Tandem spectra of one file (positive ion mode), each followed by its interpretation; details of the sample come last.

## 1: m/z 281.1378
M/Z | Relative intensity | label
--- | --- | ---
57.070 | 64 | C4H9+
82.945 | 113 | 
87.044 | 120 | C4H7O2+
107.086 | 67 | C8H11+
133.065 | 999 | C9H9O+
158.081 | 97 | 
172.097 | 274 | 
216.951 | 98 | 
234.961 | 210 | 
240.084 | 121 | 
Identity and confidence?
Ion formula probably C15H21O5+. Retention 353 s.

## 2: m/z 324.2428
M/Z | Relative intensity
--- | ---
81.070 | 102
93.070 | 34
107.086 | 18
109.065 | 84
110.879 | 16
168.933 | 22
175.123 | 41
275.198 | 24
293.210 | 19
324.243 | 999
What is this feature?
Low-mass fragments fit 109.065 C7H9O+, 107.086 C8H11+, 93.070 C7H9+, 81.070 C6H9+. No confident formula. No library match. Retention 317 s.

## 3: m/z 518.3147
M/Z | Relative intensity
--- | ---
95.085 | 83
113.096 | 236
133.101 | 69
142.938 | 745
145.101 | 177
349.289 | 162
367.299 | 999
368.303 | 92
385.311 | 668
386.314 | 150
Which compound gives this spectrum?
The ion is C26H48NO7S+. Retention 293 s.

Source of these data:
Species: Mus musculus
Instrument: Q Exactive
Preparation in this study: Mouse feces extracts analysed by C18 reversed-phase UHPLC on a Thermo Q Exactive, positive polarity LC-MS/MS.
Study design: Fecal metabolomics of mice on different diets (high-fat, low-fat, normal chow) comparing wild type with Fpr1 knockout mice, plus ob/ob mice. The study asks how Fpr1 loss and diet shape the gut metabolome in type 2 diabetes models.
Run details: medium: high-fat diet; material: feces
Data set: SEED - Fpr1
